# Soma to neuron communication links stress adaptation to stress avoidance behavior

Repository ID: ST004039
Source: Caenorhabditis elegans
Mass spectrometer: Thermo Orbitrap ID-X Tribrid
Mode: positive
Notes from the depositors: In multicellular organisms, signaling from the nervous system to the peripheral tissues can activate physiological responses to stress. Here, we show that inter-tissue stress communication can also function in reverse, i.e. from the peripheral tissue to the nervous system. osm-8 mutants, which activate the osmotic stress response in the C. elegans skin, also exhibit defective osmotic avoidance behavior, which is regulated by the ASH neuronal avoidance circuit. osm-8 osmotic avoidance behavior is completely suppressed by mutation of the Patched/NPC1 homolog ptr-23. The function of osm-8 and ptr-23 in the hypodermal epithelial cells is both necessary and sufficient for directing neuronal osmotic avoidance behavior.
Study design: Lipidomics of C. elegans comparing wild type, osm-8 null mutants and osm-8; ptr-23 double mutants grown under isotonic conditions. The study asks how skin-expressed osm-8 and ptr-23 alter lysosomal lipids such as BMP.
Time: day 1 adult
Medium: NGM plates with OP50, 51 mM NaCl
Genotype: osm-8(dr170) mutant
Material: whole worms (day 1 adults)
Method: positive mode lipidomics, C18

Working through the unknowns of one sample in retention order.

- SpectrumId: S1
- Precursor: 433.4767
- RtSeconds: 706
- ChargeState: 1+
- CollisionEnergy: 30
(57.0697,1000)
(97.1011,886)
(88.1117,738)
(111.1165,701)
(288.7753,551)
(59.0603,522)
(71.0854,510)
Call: Ion formula probably C31H61+. A better scan would help confirm this. (p = 0.83) The spectrum may be mixed.
Annotated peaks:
111.1165 C8H15+
97.1011 C7H13+
71.0854 C5H11+
57.0697 C4H9+

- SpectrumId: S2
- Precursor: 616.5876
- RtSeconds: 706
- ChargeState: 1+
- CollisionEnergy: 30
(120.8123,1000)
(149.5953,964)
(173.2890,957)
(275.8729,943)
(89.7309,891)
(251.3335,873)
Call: Ion formula probably C37H78NO5+. Another ion of the same compound would help confirm this. Some main peaks are unassigned, so the spectrum may be mixed.

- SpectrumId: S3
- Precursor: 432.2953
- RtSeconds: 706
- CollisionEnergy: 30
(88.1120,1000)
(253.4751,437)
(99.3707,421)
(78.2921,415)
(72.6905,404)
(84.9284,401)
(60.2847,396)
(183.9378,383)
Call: Ion formula probably C22H42NO7+. A better scan would help confirm this. Some main peaks are unassigned, so the spectrum may be mixed. The spectrum may be mixed.

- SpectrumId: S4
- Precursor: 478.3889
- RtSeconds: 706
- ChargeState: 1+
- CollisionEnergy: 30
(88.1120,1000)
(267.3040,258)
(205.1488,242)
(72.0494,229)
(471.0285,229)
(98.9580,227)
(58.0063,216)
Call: Ion formula probably C29H52NO4+. (p = 0.65) The spectrum may be mixed.
Annotated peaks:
267.3040 C19H39+
88.1120 C5H14N+

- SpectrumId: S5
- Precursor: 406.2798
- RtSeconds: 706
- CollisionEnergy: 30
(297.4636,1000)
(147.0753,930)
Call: Ion formula C20H40NO7+; adduct and structure open. A better scan would help confirm this. Some main peaks are unassigned, so the spectrum may be mixed. The spectrum may be mixed.

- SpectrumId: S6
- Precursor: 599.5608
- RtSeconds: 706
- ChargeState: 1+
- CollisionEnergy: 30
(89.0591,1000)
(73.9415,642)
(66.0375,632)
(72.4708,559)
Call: Ion formula probably C37H75O5+. A better scan would help confirm this. Some main peaks are unassigned, so the spectrum may be mixed.

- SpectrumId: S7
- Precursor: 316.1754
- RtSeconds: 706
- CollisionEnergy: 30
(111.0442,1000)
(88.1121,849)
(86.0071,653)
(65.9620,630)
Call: Ion formula probably C15H26NO6+. (p = 0.55) The spectrum may be mixed.
Annotated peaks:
111.0442 C6H7O2+
88.1121 C5H14N+

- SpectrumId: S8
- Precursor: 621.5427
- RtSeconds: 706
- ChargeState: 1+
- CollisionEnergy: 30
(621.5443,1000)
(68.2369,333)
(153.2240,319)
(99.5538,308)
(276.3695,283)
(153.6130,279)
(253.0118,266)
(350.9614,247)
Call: Ion formula probably C37H74NaO5+. Another ion of the same compound would help confirm this. Some main peaks are unassigned, so the spectrum may be mixed.

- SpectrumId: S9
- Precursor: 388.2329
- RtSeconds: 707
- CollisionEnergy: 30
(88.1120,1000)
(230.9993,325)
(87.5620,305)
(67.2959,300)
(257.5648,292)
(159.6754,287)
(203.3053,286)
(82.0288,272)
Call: Ion formula probably C19H34NO7+. Another ion of the same compound would help confirm this. Some main peaks are unassigned, so the spectrum may be mixed. The spectrum may be mixed.

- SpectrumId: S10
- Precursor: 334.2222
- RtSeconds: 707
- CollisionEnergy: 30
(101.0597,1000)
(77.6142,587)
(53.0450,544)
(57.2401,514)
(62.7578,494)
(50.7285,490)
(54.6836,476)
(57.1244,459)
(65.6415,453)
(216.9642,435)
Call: Ion formula C16H32NO6+; adduct and structure open. A better scan would help confirm this. Some main peaks are unassigned, so the spectrum may be mixed. The spectrum may be mixed.

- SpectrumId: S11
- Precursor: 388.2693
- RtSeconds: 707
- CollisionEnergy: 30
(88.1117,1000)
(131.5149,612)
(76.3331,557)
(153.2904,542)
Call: Ion formula C20H38NO6+; adduct and structure open. Another ion of the same compound would help confirm this. Some main peaks are unassigned, so the spectrum may be mixed.

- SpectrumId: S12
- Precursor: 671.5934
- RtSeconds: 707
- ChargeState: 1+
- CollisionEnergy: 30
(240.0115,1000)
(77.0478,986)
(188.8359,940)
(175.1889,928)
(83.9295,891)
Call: Ion formula probably C39H79N2O6+. Another ion of the same compound would help confirm this. Some main peaks are unassigned, so the spectrum may be mixed.

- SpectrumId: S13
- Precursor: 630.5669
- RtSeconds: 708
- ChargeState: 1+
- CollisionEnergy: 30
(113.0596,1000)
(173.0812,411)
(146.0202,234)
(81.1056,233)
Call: C37H76NO6+; most likely C37H72O6 as [M+NH4]+. No structure assigned. A better scan would help confirm this. (p = 0.75).
Annotated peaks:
173.0812 C8H13O4+
113.0596 C6H9O2+

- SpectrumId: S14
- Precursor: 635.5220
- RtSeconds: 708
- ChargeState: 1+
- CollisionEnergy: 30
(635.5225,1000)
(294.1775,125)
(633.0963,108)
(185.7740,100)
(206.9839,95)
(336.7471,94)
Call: Ion formula probably C37H72NaO6+. Another ion of the same compound would help confirm this.

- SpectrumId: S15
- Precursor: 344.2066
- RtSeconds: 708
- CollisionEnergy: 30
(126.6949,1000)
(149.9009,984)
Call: Ion formula probably C17H30NO6+. Another ion of the same compound would help confirm this. Some main peaks are unassigned, so the spectrum may be mixed. The spectrum may be mixed.
